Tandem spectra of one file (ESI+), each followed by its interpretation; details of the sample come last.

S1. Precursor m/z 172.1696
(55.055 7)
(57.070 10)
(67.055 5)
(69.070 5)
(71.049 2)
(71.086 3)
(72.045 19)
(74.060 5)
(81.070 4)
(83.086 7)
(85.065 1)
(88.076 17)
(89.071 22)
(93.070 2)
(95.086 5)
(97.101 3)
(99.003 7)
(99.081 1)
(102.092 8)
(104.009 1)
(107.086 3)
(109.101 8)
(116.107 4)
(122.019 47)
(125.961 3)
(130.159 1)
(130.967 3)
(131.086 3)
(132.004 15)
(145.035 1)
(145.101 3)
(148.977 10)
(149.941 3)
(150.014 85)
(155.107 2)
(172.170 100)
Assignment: Composition C10H22NO+; not identified further. Some main peaks are unassigned, so the spectrum may be mixed. RT 269 s.

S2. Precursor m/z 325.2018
(55.055 17) C4H7+
(67.055 34) C5H7+
(69.070 19) C5H9+
(71.050 17) C4H7O+
(71.086 28) C5H11+
(79.055 16) C6H7+
(81.070 40) C6H9+
(83.086 23) C6H11+
(91.054 19) C7H7+
(93.070 39) C7H9+
(95.086 53) C7H11+
(99.044 53) C5H7O2+
(99.081 28) C6H11O+
(107.086 33) C8H11+
(109.101 43) C8H13+
(111.081 31) C7H11O+
(119.086 26) C9H11+
(121.101 32)
(123.081 24) C8H11O+
(125.096 23) C8H13O+
(131.086 16) C10H11+
(133.101 25)
(135.117 28) C10H15+
(137.096 30) C9H13O+
(145.101 15) C11H13+
(147.117 22) C11H15+
(149.096 16) C10H13O+
(161.097 15) C11H13O+
(175.112 17) C12H15O+
(193.122 18) C12H17O2+
(227.180 14) C17H23+
(245.190 26) C17H25O+
(263.201 45) C17H27O2+
(273.185 57)
(291.195 100)
(309.205 44)
Assignment: Composition C18H29O5+; not identified further. RT 269 s.

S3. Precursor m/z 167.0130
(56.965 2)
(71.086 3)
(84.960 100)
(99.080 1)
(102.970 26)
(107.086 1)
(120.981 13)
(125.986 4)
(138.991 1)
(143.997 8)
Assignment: Likely inorganic or metal-containing ion. RT 270 s.

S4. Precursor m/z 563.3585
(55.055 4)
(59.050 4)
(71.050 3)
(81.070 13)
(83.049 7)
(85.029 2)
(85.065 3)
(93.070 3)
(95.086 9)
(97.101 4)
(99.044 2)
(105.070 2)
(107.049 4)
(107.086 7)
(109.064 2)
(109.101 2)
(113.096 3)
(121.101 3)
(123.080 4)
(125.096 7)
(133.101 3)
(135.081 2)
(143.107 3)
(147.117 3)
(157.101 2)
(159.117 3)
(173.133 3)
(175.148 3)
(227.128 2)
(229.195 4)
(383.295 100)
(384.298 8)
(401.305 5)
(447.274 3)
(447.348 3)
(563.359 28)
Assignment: Neutral losses: C6H12O6 to 383.295. Ranked ion formulas (unconfirmed): C32H51O8+ (score 0.82, explains 95%). Assuming C32H51O8+: peaks explained: 401.305 C26H41O3+, 383.295 C26H39O2+, 125.096 C8H13O+, 123.080 C8H11O+, 107.086 C8H11+, 95.086 C7H11+, 83.049 C5H7O+, 81.070 C6H9+. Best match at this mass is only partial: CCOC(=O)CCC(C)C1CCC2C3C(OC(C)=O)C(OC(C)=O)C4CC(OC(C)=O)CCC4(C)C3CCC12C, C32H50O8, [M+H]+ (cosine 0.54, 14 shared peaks). RT 271 s.

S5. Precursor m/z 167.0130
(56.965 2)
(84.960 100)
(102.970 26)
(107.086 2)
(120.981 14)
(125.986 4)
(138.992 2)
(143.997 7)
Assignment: Likely inorganic or metal-containing ion. RT 281 s.

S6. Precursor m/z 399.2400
(55.055 22) C4H7+
(57.034 9) C3H5O+
(60.045 97)
(67.055 61) C5H7+
(69.070 12) C5H9+
(71.086 13) C5H11+
(79.054 9) C6H7+
(81.070 34) C6H9+
(83.086 26) C6H11+
(85.065 9) C5H9O+
(91.054 13) C7H7+
(93.070 24) C7H9+
(95.086 22) C7H11+
(97.101 52) C7H13+
(99.081 14) C6H11O+
(105.070 10) C8H9+
(107.086 30) C8H11+
(109.101 100) C8H13+
(119.086 17) C9H11+
(121.101 16)
(125.096 78) C8H13O+
(133.101 34)
(135.080 10) C9H11O+
(135.117 16) C10H15+
(145.101 10) C11H13+
(151.112 25) C10H15O+
(155.107 17) C9H15O2+
(163.111 22) C11H15O+
(171.102 10) C9H15O3+
(173.117 20) C9H17O3+
(189.112 43) C9H17O4+
(227.128 49) C12H19O4+
(300.289 28)
(301.293 11)
(357.204 62)
(358.207 29)
Assignment: Ion C21H35O7+, likely [M+H]+ of C21H34O7; structure open. RT 285 s.

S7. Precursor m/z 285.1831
(57.070 3)
(67.055 4)
(69.070 5) C5H9+
(71.086 6) C5H11+
(81.070 7) C6H9+
(83.086 6) C6H11+
(85.065 100) C5H9O+
(93.070 3)
(95.086 8) C7H11+
(97.101 4)
(99.080 4)
(107.085 3)
(109.101 4) C8H13+
(119.086 3)
(121.101 2)
(123.117 3)
(133.101 3)
(141.091 5) C8H13O2+
(155.086 8) C12H11+
(169.122 7) C10H17O2+
(181.101 2)
(183.081 3)
(183.117 2)
(197.097 6) C14H13O+
(197.133 7) C15H17+
(207.117 9) C16H15+
(210.104 2)
(221.190 3)
(224.120 8)
(225.128 92) C16H17O+
(226.131 3)
(231.211 2)
(249.186 3)
(267.174 82) C19H23O+
(268.178 4)
(285.184 11) C19H25O2+ precursor
Assignment: Ion formula probably C19H25O2+. RT 289 s.

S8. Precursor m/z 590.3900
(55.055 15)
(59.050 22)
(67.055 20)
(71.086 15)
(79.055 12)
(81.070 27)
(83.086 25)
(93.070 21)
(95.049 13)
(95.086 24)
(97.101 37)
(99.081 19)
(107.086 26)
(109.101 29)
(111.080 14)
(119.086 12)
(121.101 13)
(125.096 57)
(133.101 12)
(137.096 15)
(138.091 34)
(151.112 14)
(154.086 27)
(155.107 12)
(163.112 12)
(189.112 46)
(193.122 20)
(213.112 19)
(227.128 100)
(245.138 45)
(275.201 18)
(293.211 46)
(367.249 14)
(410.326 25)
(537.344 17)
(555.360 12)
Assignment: Neutral losses: C6H12O6 to 410.326. Ranked ion formulas (unconfirmed): C30H56NO10+ (score 0.75, explains 100%). Assuming C30H56NO10+: peaks explained: 537.344 C30H49O8+, 410.326 C24H44NO4+, 367.249 C21H35O5+, 293.211 C18H29O3+, 275.201 C18H27O2+, 245.138 C12H21O5+, 227.128 C12H19O4+, 213.112 C11H17O4+, 193.122 C12H17O2+, 189.112 C9H17O4+, 163.112 C11H15O+, 155.107 C9H15O2+, 154.086 C8H12NO2+, 151.112 C10H15O+, 137.096 C9H13O+, 125.096 C8H13O+, 119.086 C9H11+, 111.080 C7H11O+, 109.101 C8H13+, 107.086 C8H11+, 99.081 C6H11O+, 97.101 C7H13+, 95.086 C7H11+, 95.049 C6H7O+, 93.070 C7H9+, 83.086 C6H11+, 81.070 C6H9+, 79.055 C6H7+, 71.086 C5H11+, 67.055 C5H7+, 59.050 C3H7O+, 55.055 C4H7+. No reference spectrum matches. RT 302 s.

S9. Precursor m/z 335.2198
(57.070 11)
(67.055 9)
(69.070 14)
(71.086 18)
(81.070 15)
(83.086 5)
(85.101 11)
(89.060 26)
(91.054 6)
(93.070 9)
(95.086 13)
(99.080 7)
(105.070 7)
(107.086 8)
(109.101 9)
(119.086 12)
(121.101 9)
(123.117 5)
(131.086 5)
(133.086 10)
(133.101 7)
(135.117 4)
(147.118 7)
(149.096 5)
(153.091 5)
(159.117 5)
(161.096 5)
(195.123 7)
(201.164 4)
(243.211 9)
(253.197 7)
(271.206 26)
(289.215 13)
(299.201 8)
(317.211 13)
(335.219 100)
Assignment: Neutral losses: CH2O2 to 289.215. Fragments with one fitting formula: 159.117 C12H15+, 135.117 C10H15+, 131.086 C10H11+, 123.117 C9H15+, 119.086 C9H11+, 109.101 C8H13+, 107.086 C8H11+, 105.070 C8H9+, 95.086 C7H11+, 93.070 C7H9+, 91.054 C7H7+, 89.060 C4H9O2+, 85.101 C6H13+, 83.086 C6H11+, 81.070 C6H9+, 71.086 C5H11+, 69.070 C5H9+, 67.055 C5H7+, 57.070 C4H9+. No formula scored well. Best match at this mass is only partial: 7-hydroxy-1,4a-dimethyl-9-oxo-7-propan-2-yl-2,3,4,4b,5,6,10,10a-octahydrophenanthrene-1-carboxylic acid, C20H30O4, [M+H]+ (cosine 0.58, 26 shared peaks). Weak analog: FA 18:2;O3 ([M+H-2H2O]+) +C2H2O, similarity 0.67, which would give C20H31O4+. RT 308 s.

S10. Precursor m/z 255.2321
(55.055 22) C4H7+
(57.070 48) C4H9+
(67.055 22) C5H7+
(69.070 53) C5H9+
(71.086 38) C5H11+
(79.054 9) C6H7+
(81.070 44) C6H9+
(83.049 17) C5H7O+
(83.086 52) C6H11+
(85.029 9) C4H5O2+
(85.101 22) C6H13+
(93.070 27) C7H9+
(95.086 42) C7H11+
(97.065 21) C6H9O+
(97.101 41) C7H13+
(107.086 30) C8H11+
(109.101 28) C8H13+
(111.044 100)
(111.080 15) C7H11O+
(111.117 11) C8H15+
(121.101 35)
(123.117 18) C9H15+
(125.096 13) C8H13O+
(135.117 35) C10H15+
(137.133 9) C10H17+
(139.112 13) C9H15O+
(149.133 30)
(153.128 12) C10H17O+
(159.117 7)
(163.148 19)
(167.143 8) C11H19O+
(177.164 12) C13H21+
(199.149 7)
(219.211 33) C16H27+
(237.185 6)
(237.221 17) C16H29O+
Assignment: Composition C16H31O2+; not identified further. Likely class: Fatty Acyls. RT 317 s.

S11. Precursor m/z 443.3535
(55.055 14) C4H7+
(57.070 16) C4H9+
(67.055 18) C5H7+
(69.070 32) C5H9+
(71.086 13) C5H11+
(81.070 55) C6H9+
(83.086 27) C6H11+
(93.070 26) C7H9+
(95.086 63) C7H11+
(97.065 14) C6H9O+
(97.101 34) C7H13+
(105.070 15) C8H9+
(107.086 37) C8H11+
(109.101 60) C8H13+
(119.086 23) C9H11+
(121.101 35)
(123.117 27) C9H15+
(125.096 41) C8H13O+
(133.101 24)
(135.117 32) C10H15+
(137.133 21) C10H17+
(145.101 13) C11H13+
(147.117 24) C11H15+
(149.133 21) C11H17+
(159.117 16) C12H15+
(161.133 17) C12H17+
(163.148 12) C12H19+
(171.102 18) C9H15O3+
(173.133 12) C13H17+
(175.148 18) C13H19+
(189.112 95)
(189.164 30) C14H21+
(191.180 14) C14H23+
(407.332 12) C29H43O+
(425.347 18)
(443.350 100) C29H47O3+ precursor
Assignment: Ion C29H47O3+, likely [M+H]+ of C29H46O3; structure open. RT 329 s.
Ranked candidates for C29H46O3 [M+H]+: C=C(C)C1CCC2(C)CCC3(C)C(CCC4C5(C)C(O)OC(=O)C(C)(C)C5CCC43C)C12: 8%; CC1(C)CCC23CCC4C5(C)CCC6C(C)(C)C(O)CCC6(C)C5CCC4(OC2=O)C3C1: 3%; other: 89%

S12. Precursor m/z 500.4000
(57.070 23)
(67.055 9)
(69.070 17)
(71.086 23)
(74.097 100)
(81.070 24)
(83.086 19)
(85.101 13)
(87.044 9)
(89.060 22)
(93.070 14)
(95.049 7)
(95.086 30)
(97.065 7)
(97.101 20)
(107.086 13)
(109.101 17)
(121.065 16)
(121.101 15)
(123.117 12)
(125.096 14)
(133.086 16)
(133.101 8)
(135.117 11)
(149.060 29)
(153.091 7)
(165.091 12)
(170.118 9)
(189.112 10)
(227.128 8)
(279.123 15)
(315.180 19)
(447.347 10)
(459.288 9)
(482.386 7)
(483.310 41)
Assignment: Fragments with one fitting formula: 170.118 C9H16NO2+, 135.117 C10H15+, 125.096 C8H13O+, 123.117 C9H15+, 121.065 C8H9O+, 109.101 C8H13+, 107.086 C8H11+, 97.101 C7H13+, 97.065 C6H9O+, 95.086 C7H11+, 95.049 C6H7O+, 93.070 C7H9+, 89.060 C4H9O2+, 87.044 C4H7O2+, 85.101 C6H13+, 83.086 C6H11+, 81.070 C6H9+, 74.097 C4H12N+, 71.086 C5H11+, 69.070 C5H9+, 67.055 C5H7+, 57.070 C4H9+. No formula scored well. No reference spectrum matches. RT 340 s.

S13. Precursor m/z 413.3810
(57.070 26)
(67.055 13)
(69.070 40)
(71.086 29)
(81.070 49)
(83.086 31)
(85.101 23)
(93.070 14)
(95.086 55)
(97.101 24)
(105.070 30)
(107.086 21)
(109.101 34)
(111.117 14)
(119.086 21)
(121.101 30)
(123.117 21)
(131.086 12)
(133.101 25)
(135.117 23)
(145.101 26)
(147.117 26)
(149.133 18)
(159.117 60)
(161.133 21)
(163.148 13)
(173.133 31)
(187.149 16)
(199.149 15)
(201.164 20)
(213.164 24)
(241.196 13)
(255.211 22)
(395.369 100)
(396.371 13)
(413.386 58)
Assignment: Fragments with one fitting formula: 173.133 C13H17+, 163.148 C12H19+, 161.133 C12H17+, 159.117 C12H15+, 149.133 C11H17+, 147.117 C11H15+, 145.101 C11H13+, 135.117 C10H15+, 131.086 C10H11+, 123.117 C9H15+, 119.086 C9H11+, 111.117 C8H15+, 109.101 C8H13+, 107.086 C8H11+, 105.070 C8H9+, 97.101 C7H13+, 95.086 C7H11+, 93.070 C7H9+, 85.101 C6H13+, 83.086 C6H11+, 81.070 C6H9+, 71.086 C5H11+, 69.070 C5H9+, 67.055 C5H7+, 57.070 C4H9+. Ranked ion formulas (unconfirmed): C26H53OS+ (score 0.12, explains 96%). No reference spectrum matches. RT 362 s.

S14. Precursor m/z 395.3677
(57.070 34) C4H9+
(67.055 17) C5H7+
(69.070 40) C5H9+
(71.086 31) C5H11+
(81.070 77) C6H9+
(83.086 34) C6H11+
(85.101 26) C6H13+
(89.060 13)
(93.070 22) C7H9+
(95.086 52) C7H11+
(97.101 23) C7H13+
(105.070 40) C8H9+
(107.086 28) C8H11+
(109.101 30) C8H13+
(111.117 16) C8H15+
(119.086 15) C9H11+
(121.101 19)
(123.117 20) C9H15+
(131.086 16) C10H11+
(133.101 44)
(135.117 19) C10H15+
(137.133 10) C10H17+
(145.101 58) C11H13+
(147.117 41) C11H15+
(149.133 13) C11H17+
(157.102 16) C12H13+
(159.117 57) C12H15+
(161.133 17) C12H17+
(173.133 23) C13H17+
(187.149 11) C14H19+
(199.148 13) C15H19+
(201.164 15) C15H21+
(213.164 19) C16H21+
(241.196 10) C18H25+
(255.211 13) C19H27+
(395.369 100) C29H47+ precursor
Assignment: Ion C29H47+, likely [M+H-2H2O]+ of C29H50O2; structure open. RT 362 s.

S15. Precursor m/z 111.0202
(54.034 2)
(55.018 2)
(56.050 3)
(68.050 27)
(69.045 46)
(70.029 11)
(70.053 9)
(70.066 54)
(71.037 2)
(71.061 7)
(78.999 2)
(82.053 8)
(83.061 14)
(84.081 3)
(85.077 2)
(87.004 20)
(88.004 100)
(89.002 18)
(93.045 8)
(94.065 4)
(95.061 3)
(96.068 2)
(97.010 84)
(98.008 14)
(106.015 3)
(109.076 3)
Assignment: No formula scored well. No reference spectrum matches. RT 373 s.

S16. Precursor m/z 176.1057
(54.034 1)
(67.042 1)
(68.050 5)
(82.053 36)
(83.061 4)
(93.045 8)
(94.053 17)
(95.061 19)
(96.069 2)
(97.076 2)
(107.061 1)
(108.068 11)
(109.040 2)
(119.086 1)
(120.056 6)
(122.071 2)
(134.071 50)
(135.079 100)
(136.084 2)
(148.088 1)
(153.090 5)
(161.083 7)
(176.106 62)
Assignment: No formula scored well. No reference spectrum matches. RT 376 s.

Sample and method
Source: Homo sapiens
MS platform: Q Exactive
Material: oral cavity
Method: C18 positive ESI, Q Exactive
Clinical group: healthy
Extract: ethanol-water (9:1)
Title: Amerindians UrbanizationGradient
MassIVE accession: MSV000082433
